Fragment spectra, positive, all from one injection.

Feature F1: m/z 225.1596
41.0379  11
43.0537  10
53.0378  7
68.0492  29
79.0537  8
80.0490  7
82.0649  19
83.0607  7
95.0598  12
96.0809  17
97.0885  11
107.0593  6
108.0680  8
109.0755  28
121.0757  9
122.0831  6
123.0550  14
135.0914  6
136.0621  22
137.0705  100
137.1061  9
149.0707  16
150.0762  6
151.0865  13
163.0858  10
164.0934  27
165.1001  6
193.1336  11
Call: Likely formula C12H20N2O2 ([M+H]+, ion C12H21N2O2+). (p = 0.84). Retention time: 11.5 min.
Possible structures for C12H20N2O2 [M+H]+ (probability): 50% Aspergillic acid, CCC(C)c1cnc(CC(C)C)c(=O)n1O; 9% 3,6-di(butan-2-yl)-1-hydroxypyrazin-2-one, CCC(C)c1ncc(C(C)CC)n(O)c1=O; 41% none of these
Annotated peaks: 193.1336: C11H17N2O+ loss of CH4O; 164.0934: C9H12N2O+•; 163.0858: C9H11N2O+ loss of C3H10O; 151.0865: C8H11N2O+ loss of C4H10O; 137.1061: C8H13N2+ loss of C4H8O2; 137.0705: C7H9N2O+ loss of C5H12O; 136.0621: C7H8N2O+•; 135.0914: C8H11N2+ loss of C4H10O2; 123.0550: C6H7N2O+; 121.0757: C7H9N2+; 109.0755: C6H9N2+; 107.0593: C6H7N2+; 96.0809: C6H10N+; 95.0598: C5H7N2+; 83.0607: C4H7N2+; 82.0649: C5H8N+; 80.0490: C5H6N+; 79.0537: C6H7+; 68.0492: C4H6N+; 53.0378: C4H5+; 43.0537: C3H7+; 41.0379: C3H5+

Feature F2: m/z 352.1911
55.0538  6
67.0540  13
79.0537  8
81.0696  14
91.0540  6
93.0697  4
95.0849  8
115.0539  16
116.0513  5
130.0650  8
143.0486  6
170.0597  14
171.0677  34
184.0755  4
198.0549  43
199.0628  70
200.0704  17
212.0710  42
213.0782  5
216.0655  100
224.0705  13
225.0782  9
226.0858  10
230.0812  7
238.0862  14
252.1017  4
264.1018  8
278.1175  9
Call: Best ion formula, uncertain: C22H26NO3+. (p = 0.81). Retention time: 11.5 min.
Annotated peaks: 278.1175: C18H16NO2+ loss of C4H10O; 264.1018: C17H14NO2+ loss of C5H12O; 238.0862: C15H12NO2+; 230.0812: C13H12NO3+; 226.0858: C14H12NO2+; 224.0705: C14H10NO2+; 216.0655: C12H10NO3+; 212.0710: C13H10NO2+; 200.0704: C12H10NO2+; 199.0628: C12H9NO2+•; 198.0549: C12H8NO2+; 171.0677: C11H9NO+•; 170.0597: C11H8NO+; 143.0486: C10H7O+; 130.0650: C9H8N+; 115.0539: C9H7+; 95.0849: C7H11+; 91.0540: C7H7+; 81.0696: C6H9+; 79.0537: C6H7+; 67.0540: C5H7+; 55.0538: C4H7+

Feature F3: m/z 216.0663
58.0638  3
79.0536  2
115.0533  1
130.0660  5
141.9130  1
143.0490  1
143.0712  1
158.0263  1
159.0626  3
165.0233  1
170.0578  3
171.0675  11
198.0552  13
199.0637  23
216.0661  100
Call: Losses from the precursor: H2O to 198.0552, C3H2O3 to 130.0660. Low-mass fragments fit 79.0536 C6H7+. Retention time: 11.5 min.

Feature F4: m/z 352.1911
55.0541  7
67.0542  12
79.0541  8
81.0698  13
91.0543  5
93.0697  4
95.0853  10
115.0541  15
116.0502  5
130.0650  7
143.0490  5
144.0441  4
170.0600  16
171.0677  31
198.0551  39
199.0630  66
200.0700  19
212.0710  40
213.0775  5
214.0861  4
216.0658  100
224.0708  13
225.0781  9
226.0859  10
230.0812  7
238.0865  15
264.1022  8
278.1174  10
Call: Best ion formula, uncertain: C22H26NO3+. (p = 0.81). Retention time: 11.6 min.
Annotated peaks: 278.1174: C18H16NO2+ loss of C4H10O; 264.1022: C17H14NO2+ loss of C5H12O; 238.0865: C15H12NO2+; 230.0812: C13H12NO3+; 226.0859: C14H12NO2+; 224.0708: C14H10NO2+; 216.0658: C12H10NO3+; 212.0710: C13H10NO2+; 200.0700: C12H10NO2+; 199.0630: C12H9NO2+•; 198.0551: C12H8NO2+; 171.0677: C11H9NO+•; 170.0600: C11H8NO+; 143.0490: C10H7O+; 130.0650: C9H8N+; 116.0502: C8H6N+; 115.0541: C9H7+; 95.0853: C7H11+; 93.0697: C7H9+; 91.0543: C7H7+; 81.0698: C6H9+; 79.0541: C6H7+; 67.0542: C5H7+; 55.0541: C4H7+

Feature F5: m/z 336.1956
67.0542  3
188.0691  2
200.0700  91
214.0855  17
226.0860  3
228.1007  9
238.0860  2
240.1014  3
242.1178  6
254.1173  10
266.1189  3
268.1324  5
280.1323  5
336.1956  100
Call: Tentatively CC=CC1Oc2c(-c3ccccc3)c[nH]c(=O)c2C2C(C)CCCC12 (C22H25NO2, [M+H]+). (p = 0.59). Retention time: 11.5 min.
Possible structures for C22H25NO2 [M+H]+ (probability): 59% CC=CC1Oc2c(-c3ccccc3)c[nH]c(=O)c2C2C(C)CCCC12; 3% CC1CCCC2C=CC(C)C3(C(=O)NC=C(c4ccccc4)C3=O)C12; 38% none of these
Annotated peaks: 336.1956: C22H26NO2+ (precursor); 280.1323: C18H18NO2+ loss of C4H8; 268.1324: C17H18NO2+ loss of C5H8; 254.1173: C16H16NO2+ loss of C6H10; 242.1178: C15H16NO2+ loss of C7H10; 228.1007: C14H14NO2+; 214.0855: C13H12NO2+; 200.0700: C12H10NO2+

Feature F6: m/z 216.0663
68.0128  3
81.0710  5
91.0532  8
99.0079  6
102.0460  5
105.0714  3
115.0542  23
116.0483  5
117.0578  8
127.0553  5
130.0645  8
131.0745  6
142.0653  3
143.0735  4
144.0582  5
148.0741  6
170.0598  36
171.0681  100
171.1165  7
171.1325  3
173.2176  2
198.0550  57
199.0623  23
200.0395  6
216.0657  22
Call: Losses from the precursor: H2O to 198.0550, CH2O2 to 170.0598. Low-mass fragments fit 130.0645 C9H8N+, 115.0542 C9H7+. Retention time: 11.6 min.

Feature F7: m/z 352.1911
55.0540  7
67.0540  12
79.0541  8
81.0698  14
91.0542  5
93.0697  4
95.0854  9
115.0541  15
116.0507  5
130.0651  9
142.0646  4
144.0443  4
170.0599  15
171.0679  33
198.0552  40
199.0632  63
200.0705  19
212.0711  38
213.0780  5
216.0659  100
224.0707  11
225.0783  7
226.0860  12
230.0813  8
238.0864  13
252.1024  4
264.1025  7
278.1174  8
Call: Best ion formula, uncertain: C22H26NO3+. (p = 0.81). Retention time: 11.5 min.
Annotated peaks: 278.1174: C18H16NO2+ loss of C4H10O; 252.1024: C16H14NO2+; 238.0864: C15H12NO2+; 230.0813: C13H12NO3+; 226.0860: C14H12NO2+; 224.0707: C14H10NO2+; 216.0659: C12H10NO3+; 200.0705: C12H10NO2+; 199.0632: C12H9NO2+•; 198.0552: C12H8NO2+; 171.0679: C11H9NO+•; 170.0599: C11H8NO+; 144.0443: C9H6NO+; 130.0651: C9H8N+; 115.0541: C9H7+; 95.0854: C7H11+; 93.0697: C7H9+; 91.0542: C7H7+; 81.0698: C6H9+; 79.0541: C6H7+; 67.0540: C5H7+; 55.0540: C4H7+

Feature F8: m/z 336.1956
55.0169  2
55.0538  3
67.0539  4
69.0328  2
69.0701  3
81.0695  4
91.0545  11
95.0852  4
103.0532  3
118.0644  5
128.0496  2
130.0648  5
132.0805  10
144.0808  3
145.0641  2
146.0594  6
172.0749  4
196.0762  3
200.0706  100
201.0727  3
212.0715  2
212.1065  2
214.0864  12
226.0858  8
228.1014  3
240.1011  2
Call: Tentatively CC=CC1Oc2c(-c3ccccc3)c[nH]c(=O)c2C2C(C)CCCC12 or a related isomer (C22H25NO2, [M+H]+). (p = 0.51). Retention time: 11.5 min.
Possible structures for C22H25NO2 [M+H]+ (probability): 35% CC=CC1Oc2c(-c3ccccc3)c[nH]c(=O)c2C2C(C)CCCC12; 13% CC1CCCC2C=CC(C)C3(C(=O)NC=C(c4ccccc4)C3=O)C12; 3% CC=CC1Oc2c(-c3ccccc3)c[nH]c(=O)c2C2CC(C)CCC12; 3% C=C1CC(C)CC2(C)C(C)Oc3c(-c4ccccc4)c[nH]c(=O)c3C12 (in silico); 46% none of these
Annotated peaks: 226.0858: C14H12NO2+; 214.0864: C13H12NO2+; 200.0706: C12H10NO2+; 172.0749: C11H10NO+; 146.0594: C9H8NO+; 132.0805: C9H10N+; 130.0648: C9H8N+; 118.0644: C8H8N+; 91.0545: C7H7+; 81.0695: C6H9+; 67.0539: C5H7+

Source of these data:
Species: Aspergillus section Flavi
Acquired on: Agilent Quadrupole Time-of-Flight LC/MS
Study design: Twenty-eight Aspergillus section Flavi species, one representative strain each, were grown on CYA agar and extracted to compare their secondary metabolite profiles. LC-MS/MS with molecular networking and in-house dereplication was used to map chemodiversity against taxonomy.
Time: 7 days
Material: agar culture plugs
Medium: Czapek yeast agar (CYA)
Extract: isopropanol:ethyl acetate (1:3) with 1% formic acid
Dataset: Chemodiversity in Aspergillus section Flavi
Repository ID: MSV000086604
